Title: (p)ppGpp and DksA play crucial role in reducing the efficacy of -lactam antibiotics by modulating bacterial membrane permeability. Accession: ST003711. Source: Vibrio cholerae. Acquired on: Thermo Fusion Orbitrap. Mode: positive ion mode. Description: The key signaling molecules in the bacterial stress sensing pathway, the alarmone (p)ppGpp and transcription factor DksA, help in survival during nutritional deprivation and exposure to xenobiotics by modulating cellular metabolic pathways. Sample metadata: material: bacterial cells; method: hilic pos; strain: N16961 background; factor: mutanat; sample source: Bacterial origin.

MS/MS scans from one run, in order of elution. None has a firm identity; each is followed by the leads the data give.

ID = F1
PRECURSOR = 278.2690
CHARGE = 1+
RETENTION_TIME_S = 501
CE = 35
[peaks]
103.0759;100%(C5H11O2+)  59.0495;87%(C3H7O+)  71.0859;50%(C5H11+)  85.1016;39%(C6H13+)  57.0703;26%(C4H9+)  121.0864;20%(C5H13O3+)  219.0576;10%  149.0238;10%
$$$$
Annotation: Tentatively 1-[2-(2-methoxyethoxy)ethoxy]decane, CCCCCCCCCCOCCOCCOC or a related isomer (C15H32O3, [M+NH4]+). Likely class: Organooxygen compounds. Estimated probability 0.52.
Ranked candidates for C15H32O3 [M+NH4]+: 0.52 1-[2-(2-methoxyethoxy)ethoxy]decane, CCCCCCCCCCOCCOCCOC | 0.04 2-(1-decoxypropan-2-yloxy)ethanol, CCCCCCCCCCOCC(C)OCCO | 0.44 none of these

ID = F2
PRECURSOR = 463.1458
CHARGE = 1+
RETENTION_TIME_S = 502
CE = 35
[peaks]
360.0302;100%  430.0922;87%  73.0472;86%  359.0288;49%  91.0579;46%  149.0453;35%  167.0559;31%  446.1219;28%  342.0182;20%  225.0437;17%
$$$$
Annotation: Likely siloxane background ion. Estimated probability 0.95.

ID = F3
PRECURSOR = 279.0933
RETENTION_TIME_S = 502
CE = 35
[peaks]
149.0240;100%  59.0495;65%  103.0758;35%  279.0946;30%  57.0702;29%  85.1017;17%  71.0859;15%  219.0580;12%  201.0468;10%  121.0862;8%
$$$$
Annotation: Tentative composition C18H16OP+. The spectrum may be mixed.

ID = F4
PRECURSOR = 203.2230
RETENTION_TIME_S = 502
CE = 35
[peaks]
112.1127;100%  129.1391;66%(C7H17N2+ (*CCCCNCCCN))  84.0812;54%(C5H10N+)  58.0653;18%(C3H8N+)  106.1444;12%  203.2234;11%(C10H27N4+ (precursor))  57.0770;11%  185.9565;10%  53.0711;9%
$$$$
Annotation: Spermine, NCCCNCCCCNCCCN; C10H26N4, [M+H]+. No standard was run. Likely class: Organonitrogen compounds. Estimated probability 0.91.
Ranked candidates for C10H26N4 [M+H]+: 0.91 Spermine, NCCCNCCCCNCCCN | 0.09 none of these

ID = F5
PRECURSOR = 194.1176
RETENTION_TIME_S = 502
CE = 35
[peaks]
135.0446;100%(C8H7O2+)  194.1179;75%(C11H16NO2+ (precursor))  107.0495;45%(C7H7O+)  59.0494;34%(C3H7O+)  58.0654;26%(C3H8N+)  153.8801;13%
$$$$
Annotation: Likely formula C11H15NO2 ([M+H]+, ion C11H16NO2+). Estimated probability 0.87.
Ranked candidates for C11H15NO2 [M+H]+: 0.30 Butyl 4-aminobenzoate, CCCCOC(=O)c1ccc(N)cc1 | 0.06 pentyl pyridine-4-carboxylate, CCCCCOC(=O)c1ccncc1 | 0.64 none of these

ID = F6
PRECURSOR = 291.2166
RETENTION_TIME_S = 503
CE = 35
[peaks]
57.0338;100%(C3H5O+)  59.0494;89%(C3H7O+)  71.0858;87%(C5H11+)  88.0271;69%  144.9274;66%  63.0062;64%
$$$$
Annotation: Likely formula C15H30O5 ([M+H]+, ion C15H31O5+). Estimated probability 0.74.

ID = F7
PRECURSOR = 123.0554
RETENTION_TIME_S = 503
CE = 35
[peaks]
123.0557;100%(C6H7N2O+ (precursor))  80.0500;80%(C5H6N+)  50.9911;15%  53.0305;14%
$$$$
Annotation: Likely formula C6H6N2O ([M+H]+, ion C6H7N2O+). Estimated probability 0.83.
Ranked candidates for C6H6N2O [M+H]+: 0.49 Nicotinamide, NC(=O)c1cccnc1 | 0.22 Isonicotinamide, NC(=O)c1ccncc1 | 0.07 4H-pyrrolo[1,2-e][1,2,5]oxadiazine, C1=NOc2cccn2C1 | 0.22 none of these

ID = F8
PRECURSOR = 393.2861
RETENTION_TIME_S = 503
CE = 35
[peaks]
376.2610;100%(C21H34N3O3+)  57.0701;8%(C4H9+)  302.1862;7%  293.1873;6%(C16H25N2O3+)  292.2032;6%(C16H26N3O2+)  209.1293;6%(C11H17N2O2+)  160.9019;4%
$$$$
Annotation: [M+NH4]+ of C21H33N3O3; best candidate, uncertain: CC(C)(C)C(=O)Nc1cc(NC(=O)C(C)(C)C)cc(NC(=O)C(C)(C)C)c1. Likely class: Benzene and substituted derivatives. Estimated probability 0.63.
Ranked candidates for C21H33N3O3 [M+NH4]+: 0.63 CC(C)(C)C(=O)Nc1cc(NC(=O)C(C)(C)C)cc(NC(=O)C(C)(C)C)c1 | 0.05 N-[3,5-bis(2-methylbutanoylamino)phenyl]-2-methylbutanamide, CCC(C)C(=O)Nc1cc(NC(=O)C(C)CC)cc(NC(=O)C(C)CC)c1 | 0.32 none of these

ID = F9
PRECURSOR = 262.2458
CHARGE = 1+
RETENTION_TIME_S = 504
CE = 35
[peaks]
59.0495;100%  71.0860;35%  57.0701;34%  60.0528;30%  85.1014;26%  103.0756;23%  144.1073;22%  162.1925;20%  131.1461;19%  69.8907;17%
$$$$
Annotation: Likely formula C15H32O3 ([M+H]+, ion C15H33O3+). Likely class: Organooxygen compounds. The selected precursor is its M+1 isotope peak. Estimated probability 0.90.

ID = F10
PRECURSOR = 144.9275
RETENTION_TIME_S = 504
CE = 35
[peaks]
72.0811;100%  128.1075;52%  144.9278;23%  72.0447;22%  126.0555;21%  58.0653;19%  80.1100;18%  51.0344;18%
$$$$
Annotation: Unassigned.

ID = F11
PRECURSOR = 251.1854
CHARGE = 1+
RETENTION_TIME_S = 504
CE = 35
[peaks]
59.0495;100%(C3H7O+)  57.0337;16%(C3H5O+)  94.9300;9%  58.0098;5%  153.8533;5%
$$$$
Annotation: [M+H]+ of C12H26O5; best candidate, uncertain: Tetrapropylene glycol, CC(O)COC(C)COC(C)COC(C)CO. Likely class: Organooxygen compounds. Estimated probability 0.56.
Ranked candidates for C12H26O5 [M+H]+: 0.56 Tetrapropylene glycol, CC(O)COC(C)COC(C)COC(C)CO | 0.10 CC(O)COC(C)COCC(C)OCC(C)O | 0.05 CCC(O)OC(C)COCC(C)OC(O)CC | 0.29 none of these

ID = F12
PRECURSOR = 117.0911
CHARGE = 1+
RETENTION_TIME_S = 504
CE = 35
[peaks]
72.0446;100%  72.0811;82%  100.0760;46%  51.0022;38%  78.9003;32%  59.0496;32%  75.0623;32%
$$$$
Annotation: Likely formula C6H12O2 ([M+H]+, ion C6H13O2+). Some main peaks are unassigned, so the spectrum may be mixed.

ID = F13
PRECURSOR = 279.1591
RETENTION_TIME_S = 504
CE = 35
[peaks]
149.0239;100%(C8H5O3+)  59.0495;49%(C3H7O+)  103.0758;28%(C5H11O2+)  57.0703;22%(C4H9+)  71.0859;16%(C5H11+)  219.0578;15%  85.1017;12%(C6H13+)  201.0469;9%  121.0863;6%(C5H13O3+)  121.0287;6%(C7H5O2+)
$$$$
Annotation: Likely formula C16H22O4 ([M+H]+, ion C16H23O4+). Likely class: Benzene and substituted derivatives. Estimated probability 0.80. The spectrum may be mixed.
Ranked candidates for C16H22O4 [M+H]+: 0.16 Octyl hydrogen phthalate, CCCCCCCCOC(=O)c1ccccc1C(=O)O | 0.08 Diisobutyl phthalate, CC(C)COC(=O)c1ccccc1C(=O)OCC(C)C | 0.06 Dibutyl phthalate, CCCCOC(=O)c1ccccc1C(=O)OCCCC | 0.70 none of these

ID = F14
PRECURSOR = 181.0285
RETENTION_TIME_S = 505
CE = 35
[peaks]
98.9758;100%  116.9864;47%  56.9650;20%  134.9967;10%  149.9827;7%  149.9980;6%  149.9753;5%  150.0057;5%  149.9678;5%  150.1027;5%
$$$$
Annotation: Likely inorganic or metal-containing ion. Estimated probability 0.80.

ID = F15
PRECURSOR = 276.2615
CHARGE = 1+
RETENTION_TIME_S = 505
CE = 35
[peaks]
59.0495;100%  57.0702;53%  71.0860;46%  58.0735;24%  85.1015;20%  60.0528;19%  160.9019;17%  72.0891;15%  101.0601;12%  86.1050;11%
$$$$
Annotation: Likely formula C16H34O3 ([M+H]+, ion C16H35O3+). The selected precursor is its M+1 isotope peak. Estimated probability 0.92.

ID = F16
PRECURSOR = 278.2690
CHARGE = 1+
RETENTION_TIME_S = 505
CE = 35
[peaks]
59.0495;100%(C3H7O+)  103.0758;69%(C5H11O2+)  57.0702;35%(C4H9+)  71.0860;33%(C5H11+)  85.1016;26%(C6H13+)  121.0863;12%(C5H13O3+)  149.0242;9%
$$$$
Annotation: Tentatively 1-[2-(2-methoxyethoxy)ethoxy]decane, CCCCCCCCCCOCCOCCOC or a related isomer (C15H32O3, [M+NH4]+). Likely class: Organooxygen compounds. Estimated probability 0.52.
Ranked candidates for C15H32O3 [M+NH4]+: 0.52 1-[2-(2-methoxyethoxy)ethoxy]decane, CCCCCCCCCCOCCOCCOC | 0.04 2-(1-decoxypropan-2-yloxy)ethanol, CCCCCCCCCCOCC(C)OCCO | 0.44 none of these

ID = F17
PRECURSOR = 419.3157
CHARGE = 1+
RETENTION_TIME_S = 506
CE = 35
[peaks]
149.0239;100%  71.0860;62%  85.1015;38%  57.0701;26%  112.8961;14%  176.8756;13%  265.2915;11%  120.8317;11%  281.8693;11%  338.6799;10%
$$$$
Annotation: Ranked ion formulas (unconfirmed): C26H43O4+ 0.86. Top candidate: [M+H]+ of C26H42O4. Under C26H43O4+: main product ions: 265.2915 C19H37+, 149.0239 C8H5O3+, 85.1015 C6H13+, 71.0860 C5H11+, 57.0701 C4H9+. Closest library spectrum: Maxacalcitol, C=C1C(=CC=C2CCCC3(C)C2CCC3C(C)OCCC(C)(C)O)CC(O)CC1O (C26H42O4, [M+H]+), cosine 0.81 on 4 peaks; too weak to name it.

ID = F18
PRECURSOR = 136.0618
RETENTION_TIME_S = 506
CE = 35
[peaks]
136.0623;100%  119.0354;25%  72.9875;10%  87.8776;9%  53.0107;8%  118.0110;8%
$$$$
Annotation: The ion is C5H6N5+.

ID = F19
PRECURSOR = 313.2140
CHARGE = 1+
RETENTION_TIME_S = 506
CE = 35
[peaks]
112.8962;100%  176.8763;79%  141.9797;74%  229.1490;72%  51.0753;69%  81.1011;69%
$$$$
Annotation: The ion is C16H34KO3+. Another ion of the same compound would help confirm this. Some main peaks are unassigned, so the spectrum may be mixed.

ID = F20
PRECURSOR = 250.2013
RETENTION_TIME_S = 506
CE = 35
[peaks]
57.0338;100%(C3H5O+)  59.0495;35%(C3H7O+)  157.1229;14%(C9H17O2+)  94.9301;9%  117.0915;8%(C6H13O2+)  176.8765;7%  99.0809;7%(C6H11O+)  242.1998;6%  217.1670;6%
$$$$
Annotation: Tentative composition C12H28NO4+. Estimated probability 0.67.
Ranked candidates for C12H24O4 [M+NH4]+: 0.31 C=CCOCC(C)OCC(C)OCC(C)O | 0.05 2-[2-(2-prop-2-enoxypropoxy)propoxy]propan-1-ol, C=CCOC(C)COC(C)COC(C)CO | 0.64 none of these

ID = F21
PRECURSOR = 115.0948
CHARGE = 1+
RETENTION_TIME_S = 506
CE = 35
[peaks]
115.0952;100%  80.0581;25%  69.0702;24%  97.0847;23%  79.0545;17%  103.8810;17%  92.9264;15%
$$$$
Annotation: The ion is C6H12NO+. The selected precursor is its M+1 isotope peak. The spectrum may be mixed.

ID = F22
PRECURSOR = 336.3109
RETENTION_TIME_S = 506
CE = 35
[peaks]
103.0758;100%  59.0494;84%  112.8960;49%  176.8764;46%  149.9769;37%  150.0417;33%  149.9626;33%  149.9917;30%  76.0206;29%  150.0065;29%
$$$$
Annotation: Tentative composition C18H42NO4+. This scan alone may not settle the call. Some main peaks are unassigned, so the spectrum may be mixed.

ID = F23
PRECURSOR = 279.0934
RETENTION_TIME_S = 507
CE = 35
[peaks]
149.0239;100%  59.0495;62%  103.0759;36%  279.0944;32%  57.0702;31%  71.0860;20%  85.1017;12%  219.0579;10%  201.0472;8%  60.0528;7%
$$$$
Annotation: Tentative composition C18H16OP+. The spectrum may be mixed.

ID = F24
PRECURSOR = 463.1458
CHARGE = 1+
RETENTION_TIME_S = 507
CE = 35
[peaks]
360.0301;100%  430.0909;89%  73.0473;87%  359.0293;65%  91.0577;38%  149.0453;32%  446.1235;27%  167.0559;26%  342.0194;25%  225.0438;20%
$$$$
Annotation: Likely siloxane background ion. Estimated probability 0.95.

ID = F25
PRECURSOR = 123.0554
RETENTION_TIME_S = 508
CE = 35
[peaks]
123.0559;100%(C6H7N2O+ (precursor))  80.0499;71%(C5H6N+)  100.9889;18%  73.9054;13%  50.0304;12%
$$$$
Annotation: Likely formula C6H6N2O ([M+H]+, ion C6H7N2O+). Estimated probability 0.89.
Ranked candidates for C6H6N2O [M+H]+: 0.48 Nicotinamide, NC(=O)c1cccnc1 | 0.18 Isonicotinamide, NC(=O)c1ccncc1 | 0.08 4H-pyrrolo[1,2-e][1,2,5]oxadiazine, C1=NOc2cccn2C1 | 0.26 none of these

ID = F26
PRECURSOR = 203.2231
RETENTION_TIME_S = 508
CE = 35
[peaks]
112.1125;100%  129.1391;61%(C7H17N2+)  84.0810;52%(C5H10N+)  101.1233;12%
$$$$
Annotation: The ion is C10H27N4+. Likely class: Organonitrogen compounds. Estimated probability 1.00.

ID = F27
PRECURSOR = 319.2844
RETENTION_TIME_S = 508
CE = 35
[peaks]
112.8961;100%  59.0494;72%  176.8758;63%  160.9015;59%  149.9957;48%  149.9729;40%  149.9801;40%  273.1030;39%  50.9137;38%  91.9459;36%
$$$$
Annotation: Tentative composition C18H39O4+. Another ion of the same compound would help confirm this. Some main peaks are unassigned, so the spectrum may be mixed.

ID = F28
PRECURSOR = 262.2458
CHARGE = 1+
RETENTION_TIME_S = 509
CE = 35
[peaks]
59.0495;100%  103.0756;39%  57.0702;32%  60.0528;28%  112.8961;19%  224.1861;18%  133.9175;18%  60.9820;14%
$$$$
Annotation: Likely formula C15H32O3 ([M+H]+, ion C15H33O3+). Likely class: Organooxygen compounds. The selected precursor is its M+1 isotope peak. Estimated probability 0.90.

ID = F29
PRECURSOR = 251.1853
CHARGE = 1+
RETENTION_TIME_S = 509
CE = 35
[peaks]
59.0495;100%(C3H7O+)  57.0337;18%(C3H5O+)  94.9296;7%  75.0547;6%  176.8764;5%  115.1405;5%  130.8795;5%
$$$$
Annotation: [M+H]+ of C12H26O5; best candidate, uncertain: Tetrapropylene glycol, CC(O)COC(C)COC(C)COC(C)CO. Likely class: Organooxygen compounds. Estimated probability 0.52.
Ranked candidates for C12H26O5 [M+H]+: 0.52 Tetrapropylene glycol, CC(O)COC(C)COC(C)COC(C)CO | 0.06 CC(O)COC(C)COCC(C)OCC(C)O | 0.05 1-[2-[2-(2-hydroxypropoxy)propoxy]propoxy]propan-2-ol, CC(O)COCC(C)OCC(C)OCC(C)O | 0.05 CC(O)COCC(C)OC(C)COCC(C)O | 0.05 3-[3-[3-(3-hydroxypropoxy)propoxy]propoxy]propan-1-ol, OCCCOCCCOCCCOCCCO | 0.27 none of these

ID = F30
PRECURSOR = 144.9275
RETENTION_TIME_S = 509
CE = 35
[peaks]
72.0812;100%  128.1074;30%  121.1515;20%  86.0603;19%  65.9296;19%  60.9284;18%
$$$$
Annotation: Unknown.
